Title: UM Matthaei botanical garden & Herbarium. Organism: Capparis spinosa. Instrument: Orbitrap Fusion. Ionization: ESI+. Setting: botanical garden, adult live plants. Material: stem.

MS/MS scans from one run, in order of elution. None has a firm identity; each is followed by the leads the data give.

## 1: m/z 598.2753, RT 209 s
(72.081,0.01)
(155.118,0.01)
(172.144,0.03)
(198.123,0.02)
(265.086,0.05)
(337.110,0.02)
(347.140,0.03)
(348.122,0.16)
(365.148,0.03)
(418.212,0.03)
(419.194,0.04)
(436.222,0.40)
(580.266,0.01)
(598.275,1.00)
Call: Tentatively O=C1C=Cc2ccc(OC3OC(CO)C(O)C(O)C3O)c(c2)Oc2ccc(cc2)C=CC(=O)NCCCNCCCCN1 or a related isomer (C31H39N3O9, [M+H]+). Likely class: Organooxygen compounds. Estimated probability 0.52.
Ranked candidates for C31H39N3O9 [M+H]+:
O=C1C=Cc2ccc(OC3OC(CO)C(O)C(O)C3O)c(c2)Oc2ccc(cc2)C=CC(=O)NCCCNCCCCN1, p=0.42
O=C1C=Cc2ccc(cc2)Oc2cc(ccc2OC2OC(CO)C(O)C(O)C2O)C=CC(=O)NCCCNCCCCN1 (in silico), p=0.06
something else, p=0.52
Peak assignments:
172.144 C8H18N3O+
198.123 C9H16N3O2+
265.086 C17H13O3+
347.140 C21H19N2O3+
348.122 C21H18NO4+
365.148 C21H21N2O4+
418.212 C25H28N3O3+
436.222 C25H30N3O4+
598.275 C31H40N3O9+ precursor

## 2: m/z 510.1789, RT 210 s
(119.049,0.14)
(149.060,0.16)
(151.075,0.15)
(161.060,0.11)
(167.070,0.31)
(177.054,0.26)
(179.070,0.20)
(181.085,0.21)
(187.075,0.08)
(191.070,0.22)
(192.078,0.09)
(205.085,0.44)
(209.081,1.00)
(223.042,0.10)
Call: Tentative composition C24H32NO9S+. Estimated probability 0.79.
Peak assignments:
119.049 C8H7O+
149.060 C9H9O2+
151.075 C9H11O2+
161.060 C10H9O2+
167.070 C9H11O3+
177.054 C10H9O3+
179.070 C10H11O3+
181.085 C10H13O3+
187.075 C12H11O2+
191.070 C11H11O3+
205.085 C12H13O3+
209.081 C11H13O4+
223.042 C11H11O3S+

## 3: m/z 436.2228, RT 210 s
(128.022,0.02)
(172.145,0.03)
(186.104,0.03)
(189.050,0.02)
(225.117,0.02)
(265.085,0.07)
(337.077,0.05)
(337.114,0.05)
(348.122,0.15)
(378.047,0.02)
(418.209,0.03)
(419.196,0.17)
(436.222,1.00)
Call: C25H30N3O4+; most likely C25H29N3O4 as [M+H]+. No structure assigned. Estimated probability 0.82.
Ranked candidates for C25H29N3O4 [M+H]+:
Cadabicine, O=C1C=Cc2ccc(O)c(c2)Oc2ccc(cc2)C=CC(=O)NCCCNCCCCN1, p=0.21
O=C1C=Cc2ccc(cc2)Oc2cc(ccc2O)C=CC(=O)NCCCNCCCCN1 (in silico), p=0.08
something else, p=0.71
Peak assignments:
128.022 C4H4N2O3+•
172.145 C8H18N3O+
186.104 C13H14O+•
265.085 C17H13O3+
348.122 C21H18NO4+ (loss of C4H12N2)
419.196 C25H27N2O4+ (loss of NH3)
436.222 C25H30N3O4+ precursor

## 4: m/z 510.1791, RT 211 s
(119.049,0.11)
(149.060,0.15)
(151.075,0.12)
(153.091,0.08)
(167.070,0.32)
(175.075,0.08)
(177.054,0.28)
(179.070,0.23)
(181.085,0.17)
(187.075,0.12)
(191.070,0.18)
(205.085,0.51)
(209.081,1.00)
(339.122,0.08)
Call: Tentative composition C24H32NO9S+. Estimated probability 0.79.
Peak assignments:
119.049 C8H7O+
149.060 C9H9O2+
151.075 C9H11O2+
153.091 C9H13O2+
167.070 C9H11O3+
175.075 C11H11O2+
177.054 C10H9O3+
179.070 C10H11O3+
181.085 C10H13O3+
187.075 C12H11O2+
191.070 C11H11O3+
205.085 C12H13O3+
209.081 C11H13O4+
339.122 C20H19O5+

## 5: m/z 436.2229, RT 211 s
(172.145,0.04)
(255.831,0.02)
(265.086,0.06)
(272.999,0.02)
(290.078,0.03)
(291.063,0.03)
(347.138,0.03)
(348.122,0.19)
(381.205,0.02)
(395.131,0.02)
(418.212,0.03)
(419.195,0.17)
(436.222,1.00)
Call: C25H30N3O4+; most likely C25H29N3O4 as [M+H]+. No structure assigned. Estimated probability 0.86.
Ranked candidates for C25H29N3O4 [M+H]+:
Cadabicine, O=C1C=Cc2ccc(O)c(c2)Oc2ccc(cc2)C=CC(=O)NCCCNCCCCN1, p=0.21
O=C1C=Cc2ccc(cc2)Oc2cc(ccc2O)C=CC(=O)NCCCNCCCCN1 (in silico), p=0.08
something else, p=0.71
Peak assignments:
172.145 C8H18N3O+
265.086 C17H13O3+
347.138 C21H19N2O3+ (loss of C4H11NO)
348.122 C21H18NO4+ (loss of C4H12N2)
381.205 C24H29O4+ (loss of CHN3)
418.212 C25H28N3O3+ (loss of H2O)
419.195 C25H27N2O4+ (loss of NH3)
436.222 C25H30N3O4+ precursor

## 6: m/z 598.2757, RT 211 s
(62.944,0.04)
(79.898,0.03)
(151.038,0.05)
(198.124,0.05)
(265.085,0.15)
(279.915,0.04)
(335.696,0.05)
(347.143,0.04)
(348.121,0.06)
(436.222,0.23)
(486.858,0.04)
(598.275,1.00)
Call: Tentatively O=C1C=Cc2ccc(OC3OC(CO)C(O)C(O)C3O)c(c2)Oc2ccc(cc2)C=CC(=O)NCCCNCCCCN1 or a related isomer (C31H39N3O9, [M+H]+). This scan alone may not settle the call. Estimated probability 0.51.
Ranked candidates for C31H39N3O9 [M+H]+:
O=C1C=Cc2ccc(OC3OC(CO)C(O)C(O)C3O)c(c2)Oc2ccc(cc2)C=CC(=O)NCCCNCCCCN1, p=0.29
O=C1C=Cc2ccc(cc2)Oc2cc(ccc2OC2OC(CO)C(O)C(O)C2O)C=CC(=O)NCCCNCCCCN1 (in silico), p=0.04
something else, p=0.67
Peak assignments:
151.038 C8H7O3+
198.124 C9H16N3O2+
265.085 C17H13O3+
347.143 C14H23N2O8+
348.121 C21H18NO4+
436.222 C25H30N3O4+
598.275 C31H40N3O9+ precursor

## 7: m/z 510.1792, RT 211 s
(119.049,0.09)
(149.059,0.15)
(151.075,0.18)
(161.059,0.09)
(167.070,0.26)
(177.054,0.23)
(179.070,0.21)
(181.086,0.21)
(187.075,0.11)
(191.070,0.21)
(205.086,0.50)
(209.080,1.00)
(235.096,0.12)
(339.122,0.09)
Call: Tentative composition C24H32NO9S+. Estimated probability 0.79.
Peak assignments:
119.049 C8H7O+
149.059 C9H9O2+
151.075 C9H11O2+
161.059 C10H9O2+
167.070 C9H11O3+
177.054 C10H9O3+
179.070 C10H11O3+
181.086 C10H13O3+
187.075 C12H11O2+
191.070 C11H11O3+
205.086 C12H13O3+
209.080 C11H13O4+
235.096 C13H15O4+
339.122 C20H19O5+

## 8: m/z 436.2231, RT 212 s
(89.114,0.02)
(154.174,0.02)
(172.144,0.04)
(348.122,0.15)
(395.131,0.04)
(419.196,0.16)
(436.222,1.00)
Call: Tentative composition C25H30N3O4+. Estimated probability 0.53.
Peak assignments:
172.144 C8H18N3O+
348.122 C21H18NO4+ (loss of C4H12N2)
419.196 C25H27N2O4+ (loss of NH3)
436.222 C25H30N3O4+ precursor

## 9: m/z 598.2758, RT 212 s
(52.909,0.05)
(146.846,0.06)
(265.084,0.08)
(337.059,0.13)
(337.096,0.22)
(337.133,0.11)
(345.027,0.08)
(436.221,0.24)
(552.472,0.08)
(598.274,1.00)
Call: Tentatively O=C1C=Cc2ccc(OC3OC(CO)C(O)C(O)C3O)c(c2)Oc2ccc(cc2)C=CC(=O)NCCCNCCCCN1 or a related isomer (C31H39N3O9, [M+H]+). Likely class: Organooxygen compounds. This scan alone may not settle the call. Estimated probability 0.51.
Ranked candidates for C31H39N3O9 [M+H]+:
O=C1C=Cc2ccc(OC3OC(CO)C(O)C(O)C3O)c(c2)Oc2ccc(cc2)C=CC(=O)NCCCNCCCCN1, p=0.29
O=C1C=Cc2ccc(cc2)Oc2cc(ccc2OC2OC(CO)C(O)C(O)C2O)C=CC(=O)NCCCNCCCCN1 (in silico), p=0.04
something else, p=0.67
Peak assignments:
337.059 C18H11NO6+•
337.096 C19H15NO5+•
436.221 C25H30N3O4+
598.274 C31H40N3O9+ precursor

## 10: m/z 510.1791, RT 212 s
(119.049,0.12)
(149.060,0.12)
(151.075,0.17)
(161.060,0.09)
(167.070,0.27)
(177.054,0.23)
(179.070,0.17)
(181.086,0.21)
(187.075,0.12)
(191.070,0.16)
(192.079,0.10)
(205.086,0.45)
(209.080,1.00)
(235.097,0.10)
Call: Tentative composition C24H32NO9S+. Estimated probability 0.79.
Peak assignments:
119.049 C8H7O+
149.060 C9H9O2+
151.075 C9H11O2+
161.060 C10H9O2+
167.070 C9H11O3+
177.054 C10H9O3+
179.070 C10H11O3+
181.086 C10H13O3+
187.075 C12H11O2+
191.070 C11H11O3+
205.086 C12H13O3+
209.080 C11H13O4+
235.097 C13H15O4+

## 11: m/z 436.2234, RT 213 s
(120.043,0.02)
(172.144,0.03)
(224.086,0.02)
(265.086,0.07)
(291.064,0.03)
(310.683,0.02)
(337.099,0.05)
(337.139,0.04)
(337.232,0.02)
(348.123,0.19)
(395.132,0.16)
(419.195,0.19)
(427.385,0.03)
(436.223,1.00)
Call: C25H30N3O4+; most likely C25H29N3O4 as [M+H]+. No structure assigned. This scan alone may not settle the call. Estimated probability 0.82.
Ranked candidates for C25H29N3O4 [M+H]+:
Cadabicine, O=C1C=Cc2ccc(O)c(c2)Oc2ccc(cc2)C=CC(=O)NCCCNCCCCN1, p=0.19
O=C1C=Cc2ccc(cc2)Oc2cc(ccc2O)C=CC(=O)NCCCNCCCCN1 (in silico), p=0.08
something else, p=0.73
Peak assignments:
172.144 C8H18N3O+
265.086 C17H13O3+
291.064 C18H11O4+
348.123 C21H18NO4+ (loss of C4H12N2)
419.195 C25H27N2O4+ (loss of NH3)
436.223 C25H30N3O4+ precursor

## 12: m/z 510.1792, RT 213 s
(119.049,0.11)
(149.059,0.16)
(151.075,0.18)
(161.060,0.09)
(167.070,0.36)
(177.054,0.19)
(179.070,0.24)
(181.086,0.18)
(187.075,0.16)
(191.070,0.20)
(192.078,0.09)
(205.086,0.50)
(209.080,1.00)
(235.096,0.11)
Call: Tentative composition C24H32NO9S+. Estimated probability 0.79.
Peak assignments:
119.049 C8H7O+
149.059 C9H9O2+
151.075 C9H11O2+
161.060 C10H9O2+
167.070 C9H11O3+
177.054 C10H9O3+
179.070 C10H11O3+
181.086 C10H13O3+
187.075 C12H11O2+
191.070 C11H11O3+
205.086 C12H13O3+
209.080 C11H13O4+
235.096 C13H15O4+

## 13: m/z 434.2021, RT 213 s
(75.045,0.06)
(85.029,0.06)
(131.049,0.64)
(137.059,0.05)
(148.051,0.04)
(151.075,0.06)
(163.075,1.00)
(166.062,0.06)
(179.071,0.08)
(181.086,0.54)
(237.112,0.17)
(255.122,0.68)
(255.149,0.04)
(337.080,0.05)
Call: Tentatively COc1cc(C=CCO)ccc1OC(CO)COC1OC(CO)C(O)C(O)C1O or a related isomer (C19H28O10, [M+NH4]+). Estimated probability 0.52.
Ranked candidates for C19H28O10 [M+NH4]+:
COc1cc(C=CCO)ccc1OC(CO)COC1OC(CO)C(O)C(O)C1O, p=0.28
COc1cc(C=CCOC(CO)COC2OC(CO)C(O)C(O)C2O)ccc1O, p=0.13
something else, p=0.59
Peak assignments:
75.045 C3H7O2+
85.029 C4H5O2+
131.049 C9H7O+
137.059 C8H9O2+
151.075 C9H11O2+
163.075 C10H11O2+
179.071 C10H11O3+
181.086 C10H13O3+
237.112 C13H17O4+
255.122 C13H19O5+

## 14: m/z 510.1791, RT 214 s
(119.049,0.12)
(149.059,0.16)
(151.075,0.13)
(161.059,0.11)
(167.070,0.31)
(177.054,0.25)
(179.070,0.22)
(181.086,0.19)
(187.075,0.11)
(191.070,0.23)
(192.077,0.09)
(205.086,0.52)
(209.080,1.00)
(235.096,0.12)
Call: Tentative composition C24H32NO9S+. Estimated probability 0.79.
Peak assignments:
119.049 C8H7O+
149.059 C9H9O2+
151.075 C9H11O2+
161.059 C10H9O2+
167.070 C9H11O3+
177.054 C10H9O3+
179.070 C10H11O3+
181.086 C10H13O3+
187.075 C12H11O2+
191.070 C11H11O3+
205.086 C12H13O3+
209.080 C11H13O4+
235.096 C13H15O4+

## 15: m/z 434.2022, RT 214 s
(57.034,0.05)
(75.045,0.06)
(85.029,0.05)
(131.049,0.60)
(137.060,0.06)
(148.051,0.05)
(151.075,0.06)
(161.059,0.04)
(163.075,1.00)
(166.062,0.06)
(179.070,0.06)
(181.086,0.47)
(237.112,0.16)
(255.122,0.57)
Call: Tentatively COc1cc(C=CCO)ccc1OC(CO)COC1OC(CO)C(O)C(O)C1O or a related isomer (C19H28O10, [M+NH4]+). Estimated probability 0.52.
Ranked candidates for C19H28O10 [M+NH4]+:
COc1cc(C=CCO)ccc1OC(CO)COC1OC(CO)C(O)C(O)C1O, p=0.28
COc1cc(C=CCOC(CO)COC2OC(CO)C(O)C(O)C2O)ccc1O, p=0.13
something else, p=0.59
Peak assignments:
57.034 C3H5O+
75.045 C3H7O2+
85.029 C4H5O2+
131.049 C9H7O+
137.060 C8H9O2+
151.075 C9H11O2+
163.075 C10H11O2+
179.070 C10H11O3+
181.086 C10H13O3+
237.112 C13H17O4+
255.122 C13H19O5+

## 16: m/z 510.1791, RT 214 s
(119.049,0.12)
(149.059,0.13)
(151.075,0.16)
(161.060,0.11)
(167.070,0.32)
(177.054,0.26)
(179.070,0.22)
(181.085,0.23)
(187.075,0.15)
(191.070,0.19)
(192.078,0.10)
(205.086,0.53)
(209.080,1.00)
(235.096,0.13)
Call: Tentative composition C24H32NO9S+. Estimated probability 0.79.
Peak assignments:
119.049 C8H7O+
149.059 C9H9O2+
151.075 C9H11O2+
161.060 C10H9O2+
167.070 C9H11O3+
177.054 C10H9O3+
179.070 C10H11O3+
181.085 C10H13O3+
187.075 C12H11O2+
191.070 C11H11O3+
192.078 C11H12O3+•
205.086 C12H13O3+
209.080 C11H13O4+
235.096 C13H15O4+

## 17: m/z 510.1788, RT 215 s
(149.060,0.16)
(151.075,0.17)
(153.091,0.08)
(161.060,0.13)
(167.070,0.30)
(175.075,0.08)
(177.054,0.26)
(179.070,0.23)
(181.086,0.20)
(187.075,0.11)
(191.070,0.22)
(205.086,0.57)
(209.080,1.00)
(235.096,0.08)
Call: Tentative composition C24H32NO9S+. Estimated probability 0.79.
Peak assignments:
149.060 C9H9O2+
151.075 C9H11O2+
153.091 C9H13O2+
161.060 C10H9O2+
167.070 C9H11O3+
175.075 C11H11O2+
177.054 C10H9O3+
179.070 C10H11O3+
181.086 C10H13O3+
187.075 C12H11O2+
191.070 C11H11O3+
205.086 C12H13O3+
209.080 C11H13O4+
235.096 C13H15O4+

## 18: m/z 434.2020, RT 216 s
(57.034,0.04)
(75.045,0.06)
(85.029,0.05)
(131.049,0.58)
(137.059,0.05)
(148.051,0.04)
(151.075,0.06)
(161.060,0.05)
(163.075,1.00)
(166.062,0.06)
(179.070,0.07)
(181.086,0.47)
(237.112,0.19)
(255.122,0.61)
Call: Tentatively COc1cc(C=CCO)ccc1OC(CO)COC1OC(CO)C(O)C(O)C1O or a related isomer (C19H28O10, [M+NH4]+). Estimated probability 0.52.
Ranked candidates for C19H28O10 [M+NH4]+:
COc1cc(C=CCO)ccc1OC(CO)COC1OC(CO)C(O)C(O)C1O, p=0.28
COc1cc(C=CCOC(CO)COC2OC(CO)C(O)C(O)C2O)ccc1O, p=0.13
something else, p=0.59
Peak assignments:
57.034 C3H5O+
75.045 C3H7O2+
85.029 C4H5O2+
131.049 C9H7O+
137.059 C8H9O2+
151.075 C9H11O2+
161.060 C10H9O2+
163.075 C10H11O2+
179.070 C10H11O3+
181.086 C10H13O3+
237.112 C13H17O4+
255.122 C13H19O5+

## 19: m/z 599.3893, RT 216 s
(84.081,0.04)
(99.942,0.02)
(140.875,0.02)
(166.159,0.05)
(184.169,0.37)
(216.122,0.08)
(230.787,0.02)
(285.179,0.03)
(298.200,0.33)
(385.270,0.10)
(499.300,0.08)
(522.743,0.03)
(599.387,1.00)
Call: Small ions: 166.159 C11H20N+, 84.081 C5H10N+. Ranked ion formulas (unconfirmed): C31H55N2O9+ 0.24. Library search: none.

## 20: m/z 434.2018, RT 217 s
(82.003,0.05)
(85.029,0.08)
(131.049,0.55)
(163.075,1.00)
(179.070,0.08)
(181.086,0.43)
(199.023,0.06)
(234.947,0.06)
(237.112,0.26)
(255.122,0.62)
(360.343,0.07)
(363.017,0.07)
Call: Tentatively COc1cc(C=CCO)ccc1OC(CO)COC1OC(CO)C(O)C(O)C1O or a related isomer (C19H28O10, [M+NH4]+). Estimated probability 0.52.
Ranked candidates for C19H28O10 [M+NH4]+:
COc1cc(C=CCO)ccc1OC(CO)COC1OC(CO)C(O)C(O)C1O, p=0.28
COc1cc(C=CCOC(CO)COC2OC(CO)C(O)C(O)C2O)ccc1O, p=0.13
something else, p=0.59
Peak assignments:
85.029 C4H5O2+
131.049 C9H7O+
163.075 C10H11O2+
179.070 C10H11O3+
181.086 C10H13O3+
199.023 C8H7O6+
237.112 C13H17O4+
255.122 C13H19O5+

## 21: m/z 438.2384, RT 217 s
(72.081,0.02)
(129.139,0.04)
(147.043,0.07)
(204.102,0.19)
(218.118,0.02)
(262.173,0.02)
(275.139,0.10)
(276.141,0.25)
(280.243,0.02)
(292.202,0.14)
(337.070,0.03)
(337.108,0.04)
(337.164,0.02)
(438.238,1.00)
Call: Tentative composition C25H32N3O4+. Estimated probability 0.80.
Peak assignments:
72.081 C4H10N+
129.139 C7H17N2+
147.043 C9H7O2+
204.102 C12H14NO2+
218.118 C13H16NO2+
275.139 C15H19N2O3+
292.202 C16H26N3O2+
438.238 C25H32N3O4+ precursor

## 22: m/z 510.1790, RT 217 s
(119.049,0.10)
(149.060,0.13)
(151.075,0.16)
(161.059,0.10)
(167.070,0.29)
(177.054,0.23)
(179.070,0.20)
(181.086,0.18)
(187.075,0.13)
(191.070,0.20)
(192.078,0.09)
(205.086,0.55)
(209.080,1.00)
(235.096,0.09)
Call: Tentative composition C24H32NO9S+. Estimated probability 0.79.
Peak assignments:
119.049 C8H7O+
149.060 C9H9O2+
151.075 C9H11O2+
161.059 C10H9O2+
167.070 C9H11O3+
177.054 C10H9O3+
179.070 C10H11O3+
181.086 C10H13O3+
187.075 C12H11O2+
191.070 C11H11O3+
205.086 C12H13O3+
209.080 C11H13O4+
235.096 C13H15O4+

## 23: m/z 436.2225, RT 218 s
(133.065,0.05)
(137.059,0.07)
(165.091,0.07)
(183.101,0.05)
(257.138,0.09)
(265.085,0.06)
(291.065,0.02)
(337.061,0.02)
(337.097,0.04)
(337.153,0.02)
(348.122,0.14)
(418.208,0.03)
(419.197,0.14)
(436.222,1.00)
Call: Tentative composition C25H30N3O4+. Estimated probability 0.84.
Peak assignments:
133.065 C9H9O+
137.059 C8H9O2+
165.091 C10H13O2+
183.101 C10H15O3+
257.138 C11H19N3O4+•
265.085 C17H13O3+
291.065 C18H11O4+
337.153 C20H21N2O3+ (loss of C5H9NO)
348.122 C21H18NO4+ (loss of C4H12N2)
419.197 C25H27N2O4+ (loss of NH3)
436.222 C25H30N3O4+ precursor

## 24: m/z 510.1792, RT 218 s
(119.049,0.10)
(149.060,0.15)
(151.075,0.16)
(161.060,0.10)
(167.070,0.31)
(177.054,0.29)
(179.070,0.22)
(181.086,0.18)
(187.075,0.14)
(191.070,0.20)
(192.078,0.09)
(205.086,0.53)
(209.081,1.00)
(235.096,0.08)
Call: Tentative composition C24H32NO9S+. Estimated probability 0.79.
Peak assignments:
119.049 C8H7O+
149.060 C9H9O2+
151.075 C9H11O2+
161.060 C10H9O2+
167.070 C9H11O3+
177.054 C10H9O3+
179.070 C10H11O3+
181.086 C10H13O3+
187.075 C12H11O2+
191.070 C11H11O3+
205.086 C12H13O3+
209.081 C11H13O4+
235.096 C13H15O4+

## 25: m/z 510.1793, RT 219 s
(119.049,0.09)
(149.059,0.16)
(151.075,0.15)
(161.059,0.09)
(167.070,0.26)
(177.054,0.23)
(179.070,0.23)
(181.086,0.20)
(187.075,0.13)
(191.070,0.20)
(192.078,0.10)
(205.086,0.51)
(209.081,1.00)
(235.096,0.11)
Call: Tentative composition C24H32NO9S+. Estimated probability 0.79.
Peak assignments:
119.049 C8H7O+
149.059 C9H9O2+
151.075 C9H11O2+
161.059 C10H9O2+
167.070 C9H11O3+
177.054 C10H9O3+
179.070 C10H11O3+
181.086 C10H13O3+
187.075 C12H11O2+
191.070 C11H11O3+
205.086 C12H13O3+
209.081 C11H13O4+
235.096 C13H15O4+

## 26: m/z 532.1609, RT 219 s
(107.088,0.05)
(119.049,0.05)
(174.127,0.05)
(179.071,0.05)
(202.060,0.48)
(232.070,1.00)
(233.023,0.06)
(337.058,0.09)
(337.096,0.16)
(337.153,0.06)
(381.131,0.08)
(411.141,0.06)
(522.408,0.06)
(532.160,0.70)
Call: C24H31NNaO9S+; most likely C24H31NO9S as [M+Na]+. No structure assigned. Estimated probability 0.90.
Ranked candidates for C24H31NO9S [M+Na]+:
COc1cc(C(SCC(N)C(=O)O)C(CO)Oc2c(OC)cc(C=CCO)cc2OC)ccc1O (in silico), p=0.21
something else, p=0.79
Peak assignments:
119.049 C8H7O+
174.127 C12H16N+
179.071 C10H11O3+
202.060 C10H11NaO3+•
232.070 C11H13NaO4+•
337.058 C12H17O9S+
337.096 C13H21O8S+
381.131 C20H22NaO6+
532.160 C24H31NNaO9S+ precursor

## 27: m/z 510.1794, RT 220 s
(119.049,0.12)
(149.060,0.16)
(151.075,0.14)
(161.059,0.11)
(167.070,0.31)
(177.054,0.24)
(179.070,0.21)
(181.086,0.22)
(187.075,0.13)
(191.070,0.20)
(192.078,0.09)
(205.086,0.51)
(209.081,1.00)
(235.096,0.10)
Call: Tentative composition C24H32NO9S+. Estimated probability 0.79.
Peak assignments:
119.049 C8H7O+
149.060 C9H9O2+
151.075 C9H11O2+
161.059 C10H9O2+
167.070 C9H11O3+
177.054 C10H9O3+
179.070 C10H11O3+
181.086 C10H13O3+
187.075 C12H11O2+
191.070 C11H11O3+
205.086 C12H13O3+
209.081 C11H13O4+
235.096 C13H15O4+

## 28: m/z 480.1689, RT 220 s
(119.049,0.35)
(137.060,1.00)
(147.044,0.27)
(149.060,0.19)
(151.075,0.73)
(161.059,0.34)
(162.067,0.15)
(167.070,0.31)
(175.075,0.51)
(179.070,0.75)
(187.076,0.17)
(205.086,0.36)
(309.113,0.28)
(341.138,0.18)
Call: Tentative composition C23H30NO8S+. Estimated probability 0.79.
Peak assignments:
119.049 C8H7O+
137.060 C8H9O2+
147.044 C9H7O2+
149.060 C9H9O2+
151.075 C9H11O2+
161.059 C10H9O2+
162.067 C10H10O2+•
167.070 C9H11O3+
175.075 C11H11O2+
179.070 C10H11O3+
187.076 C12H11O2+
205.086 C12H13O3+
309.113 C19H17O4+
341.138 C20H21O5+

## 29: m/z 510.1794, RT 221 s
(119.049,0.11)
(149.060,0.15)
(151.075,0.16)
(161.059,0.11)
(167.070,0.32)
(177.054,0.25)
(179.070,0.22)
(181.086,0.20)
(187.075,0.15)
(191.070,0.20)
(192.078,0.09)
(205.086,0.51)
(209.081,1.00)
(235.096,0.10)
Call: Tentative composition C24H32NO9S+. Estimated probability 0.79.
Peak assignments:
119.049 C8H7O+
149.060 C9H9O2+
151.075 C9H11O2+
161.059 C10H9O2+
167.070 C9H11O3+
177.054 C10H9O3+
179.070 C10H11O3+
181.086 C10H13O3+
187.075 C12H11O2+
191.070 C11H11O3+
205.086 C12H13O3+
209.081 C11H13O4+
235.096 C13H15O4+
